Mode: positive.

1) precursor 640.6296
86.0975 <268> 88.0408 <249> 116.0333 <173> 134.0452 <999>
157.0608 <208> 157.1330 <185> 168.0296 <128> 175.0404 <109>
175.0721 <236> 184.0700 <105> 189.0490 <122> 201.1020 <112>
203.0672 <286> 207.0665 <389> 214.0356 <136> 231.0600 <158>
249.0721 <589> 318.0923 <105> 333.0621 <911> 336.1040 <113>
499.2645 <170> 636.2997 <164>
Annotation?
By mass alone: 157.0608 C6H9N2O3+, 86.0975 C5H12N+. No formula scored well. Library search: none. RT = 261 s

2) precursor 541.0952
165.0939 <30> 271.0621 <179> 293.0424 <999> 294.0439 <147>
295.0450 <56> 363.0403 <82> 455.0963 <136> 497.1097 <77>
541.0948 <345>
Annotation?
Losses from the precursor: C3H2O3 to 455.0963. Likely Malonylgenistin, O=C(O)CC(=O)OCC1OC(Oc2cc(O)c3c(=O)c(-c4ccc(O)cc4)coc3c2)C(O)C(O)C1O or a close isomer (C24H22O13, [M+Na]+). Estimated probability 0.75. RT = 255 s.
Candidates for C24H22O13 [M+Na]+, with the chance of each: Malonylgenistin, O=C(O)CC(=O)OCC1OC(Oc2cc(O)c3c(=O)c(-c4ccc(O)cc4)coc3c2)C(O)C(O)C1O: 0.23; O=C(O)CC(=O)OCC1OC(Oc2cc(O)c3c(=O)cc(-c4ccc(O)cc4)oc3c2)C(O)C(O)C1O: 0.16; not listed: 0.61

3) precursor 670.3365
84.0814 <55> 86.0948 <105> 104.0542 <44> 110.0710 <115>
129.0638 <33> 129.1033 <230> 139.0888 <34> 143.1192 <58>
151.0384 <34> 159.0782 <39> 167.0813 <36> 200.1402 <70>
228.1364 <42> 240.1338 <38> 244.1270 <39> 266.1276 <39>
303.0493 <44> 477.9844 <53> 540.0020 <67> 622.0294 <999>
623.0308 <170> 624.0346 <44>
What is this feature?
By mass alone: 143.1192 C7H15N2O+, 129.1033 C6H13N2O+, 110.0710 C5H8N3+, 84.0814 C5H10N+. No formula scored well. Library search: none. RT = 226 s

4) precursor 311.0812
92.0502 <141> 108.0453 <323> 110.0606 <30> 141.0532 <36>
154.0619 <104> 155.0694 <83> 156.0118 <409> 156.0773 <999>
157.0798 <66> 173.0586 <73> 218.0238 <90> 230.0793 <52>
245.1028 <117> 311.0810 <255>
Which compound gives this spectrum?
[M+H]+ of C12H14N4O4S, probably Sulfadimethoxine, COc1cc(NS(=O)(=O)c2ccc(N)cc2)nc(OC)n1. Likely class: Benzene and substituted derivatives. Estimated probability 0.79. RT = 262 s.
Candidates for C12H14N4O4S [M+H]+, with the chance of each: Sulfadimethoxine, COc1cc(NS(=O)(=O)c2ccc(N)cc2)nc(OC)n1: 0.79; sulphamoprine, COc1cc(OC)nc(NS(=O)(=O)c2ccc(N)cc2)n1: 0.09; Sulfadoxine, COc1ncnc(NS(=O)(=O)c2ccc(N)cc2)c1OC: 0.05; not listed: 0.07

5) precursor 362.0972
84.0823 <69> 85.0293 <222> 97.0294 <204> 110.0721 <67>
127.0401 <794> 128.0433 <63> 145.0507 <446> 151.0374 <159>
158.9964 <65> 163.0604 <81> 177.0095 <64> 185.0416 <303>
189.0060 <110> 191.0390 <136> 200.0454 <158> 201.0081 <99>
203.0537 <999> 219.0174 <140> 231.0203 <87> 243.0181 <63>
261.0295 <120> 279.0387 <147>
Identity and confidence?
Losses from the precursor: C6H10O5 to 200.0454. By mass alone: 127.0401 C6H7O3+, 97.0294 C5H5O2+, 85.0293 C4H5O2+. No formula scored well. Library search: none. RT = 29 s

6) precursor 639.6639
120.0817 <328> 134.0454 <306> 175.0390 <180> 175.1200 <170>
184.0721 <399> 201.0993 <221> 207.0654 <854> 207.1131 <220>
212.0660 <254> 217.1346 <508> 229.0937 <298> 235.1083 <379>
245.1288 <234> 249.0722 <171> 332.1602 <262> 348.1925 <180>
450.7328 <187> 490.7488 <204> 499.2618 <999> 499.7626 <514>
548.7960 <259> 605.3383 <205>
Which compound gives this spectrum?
By mass alone: 120.0817 C8H10N+. No formula scored well. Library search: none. RT = 260 s

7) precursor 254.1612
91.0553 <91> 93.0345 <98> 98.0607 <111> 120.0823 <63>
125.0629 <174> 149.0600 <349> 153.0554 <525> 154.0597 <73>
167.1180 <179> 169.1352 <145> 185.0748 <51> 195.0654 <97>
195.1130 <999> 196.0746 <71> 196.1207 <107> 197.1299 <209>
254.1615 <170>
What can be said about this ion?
[M+H]+ of C11H19N5O2; a weak lead is Verpacamide A, NC(N)=NCCCC1NC(=O)C2CCCN2C1=O or something close to it. This scan alone may not settle the call. Estimated probability 0.57. RT = 28 s.
Candidates for C11H19N5O2 [M+H]+, with the chance of each: Verpacamide A, NC(N)=NCCCC1NC(=O)C2CCCN2C1=O: 0.57; not listed: 0.43

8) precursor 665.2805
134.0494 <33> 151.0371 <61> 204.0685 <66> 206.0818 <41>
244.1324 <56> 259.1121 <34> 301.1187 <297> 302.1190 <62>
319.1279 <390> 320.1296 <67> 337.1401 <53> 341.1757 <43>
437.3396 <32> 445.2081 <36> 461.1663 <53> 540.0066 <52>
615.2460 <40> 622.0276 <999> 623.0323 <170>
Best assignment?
Ion formula probably C34H41N4O10+. Much of the strong signal is not assigned to this ion. RT = 257 s

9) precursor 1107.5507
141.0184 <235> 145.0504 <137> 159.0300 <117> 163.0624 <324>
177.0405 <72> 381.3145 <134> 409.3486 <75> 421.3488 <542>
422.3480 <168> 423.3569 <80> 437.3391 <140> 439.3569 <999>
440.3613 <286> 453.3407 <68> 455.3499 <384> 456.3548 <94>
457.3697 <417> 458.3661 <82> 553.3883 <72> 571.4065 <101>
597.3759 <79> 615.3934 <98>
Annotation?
[M+H]+ of C53H86O24; a weak lead is CC1(C)CC2C3=CCC4C5(C)CCC(OC6OC(C(=O)O)C(O)C(O)C6OC6OC(CO)C(O)C(O)C6O)C(C)(CO)C5CCC4(C)C3(C)CCC2(C)C(OC2OCC(O)C(O)C2OC2OC(CO)C(O)C(O)C2O)C1O or something close to it. Estimated probability 0.53. RT = 283 s.
Candidates for C53H86O24 [M+H]+, with the chance of each: Soyasaponin A2, CC1(C)CC2C3=CCC4C5(C)CCC(OC6OC(C(=O)O)C(O)C(O)C6OC6OC(CO)C(O)C(O)C6O)C(C)(CO)C5CCC4(C)C3(C)CCC2(C)C(OC2OCC(O)C(OC3OC(CO)C(O)C(O)C3O)C2O)C1O: 0.30; CC1(C)CC2C3=CCC4C5(C)CCC(OC6OC(C(=O)O)C(O)C(O)C6OC6OC(CO)C(O)C(O)C6O)C(C)(CO)C5CCC4(C)C3(C)CCC2(C)C(OC2OCC(O)C(O)C2OC2OC(CO)C(O)C(O)C2O)C1O: 0.15; CC1(C)CC2C3=CCC4C5(C)CCC(OC6OC(C(=O)O)C(O)C(O)C6OC6OC(CO)C(O)C(O)C6OC6OC(CO)C(O)C(O)C6O)C(C)(CO)C5CCC4(C)C3(C)CCC2(C)C(OC2OCC(O)C(O)C2O)C1O: 0.10; not listed: 0.45

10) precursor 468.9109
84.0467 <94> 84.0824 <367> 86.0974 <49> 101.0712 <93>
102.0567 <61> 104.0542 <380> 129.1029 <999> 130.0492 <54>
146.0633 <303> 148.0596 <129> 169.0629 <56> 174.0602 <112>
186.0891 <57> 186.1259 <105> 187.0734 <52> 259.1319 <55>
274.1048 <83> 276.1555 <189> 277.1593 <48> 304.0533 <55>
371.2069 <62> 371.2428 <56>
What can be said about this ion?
By mass alone: 129.1029 C6H13N2O+, 101.0712 C4H9N2O+. No formula scored well. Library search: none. RT = 175 s

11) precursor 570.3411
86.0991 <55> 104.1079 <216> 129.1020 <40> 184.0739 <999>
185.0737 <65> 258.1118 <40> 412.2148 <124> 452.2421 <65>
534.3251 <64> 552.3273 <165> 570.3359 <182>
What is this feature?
A weak lead: LPC 18:1;O3, C26H52NO10P, [M+H]+. Estimated probability 0.93. RT = 275 s

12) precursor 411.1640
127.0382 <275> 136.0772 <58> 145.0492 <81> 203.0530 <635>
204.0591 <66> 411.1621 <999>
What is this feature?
Ion C18H28NaO9+, likely [M+Na]+ of C18H28O9; structure open. This scan alone may not settle the call. Estimated probability 0.87. RT = 171 s.
Candidates for C18H28O9 [M+Na]+, with the chance of each: beta-Glucopyranosyl-11-hydroxyjasmonic acid, CC(C=CCC1C(=O)CCC1CC(=O)O)OC1OC(CO)C(O)C(O)C1O: 0.08; CC=CC(CC1C(=O)CCC1CC(=O)O)OC1OC(CO)C(O)C(O)C1O: 0.06; not listed: 0.86

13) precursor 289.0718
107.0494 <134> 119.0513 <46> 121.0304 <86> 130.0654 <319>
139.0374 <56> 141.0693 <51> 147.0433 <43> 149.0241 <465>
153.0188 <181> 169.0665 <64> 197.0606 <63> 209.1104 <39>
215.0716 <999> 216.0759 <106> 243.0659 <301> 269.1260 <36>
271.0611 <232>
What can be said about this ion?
Losses from the precursor: H2O to 271.0611, CH2O2 to 243.0659, C2H2O3 to 215.0716. [M+H]+ of C15H12O6, probably Dihydrokaempferol, O=C1c2c(O)cc(O)cc2OC(c2ccc(O)cc2)C1O. Likely class: Flavonoids. Estimated probability 0.72. RT = 189 s.
Candidates for C15H12O6 [M+H]+, with the chance of each: Dihydrokaempferol, O=C1c2c(O)cc(O)cc2OC(c2ccc(O)cc2)C1O: 0.72; not listed: 0.28

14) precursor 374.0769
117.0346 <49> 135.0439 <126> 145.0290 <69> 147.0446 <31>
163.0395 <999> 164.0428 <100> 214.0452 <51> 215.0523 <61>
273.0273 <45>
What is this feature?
No formula scored well. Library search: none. RT = 131 s

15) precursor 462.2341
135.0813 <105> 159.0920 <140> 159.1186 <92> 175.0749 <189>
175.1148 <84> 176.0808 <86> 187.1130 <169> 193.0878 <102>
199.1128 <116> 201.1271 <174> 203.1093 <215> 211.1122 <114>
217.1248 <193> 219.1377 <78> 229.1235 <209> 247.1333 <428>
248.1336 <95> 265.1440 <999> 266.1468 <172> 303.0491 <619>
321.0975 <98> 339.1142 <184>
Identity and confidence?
Ion C21H36NO10+, likely [M+NH4]+ of C21H32O10; structure open. This scan alone may not settle the call. Estimated probability 0.73. RT = 116 s.
Candidates for C21H32O10 [M+NH4]+, with the chance of each: dihydrophaseic acid 4-O-glucoside, CC(C=CC1(O)C2(C)COC1(C)CC(OC1OC(CO)C(O)C(O)C1O)C2)=CC(=O)O: 0.22; not listed: 0.78

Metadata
Source given for the study: food metagenome
MS platform: maXis
Run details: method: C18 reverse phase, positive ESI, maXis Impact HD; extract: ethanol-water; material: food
Study: GFOP - Food - Plate1-26;28
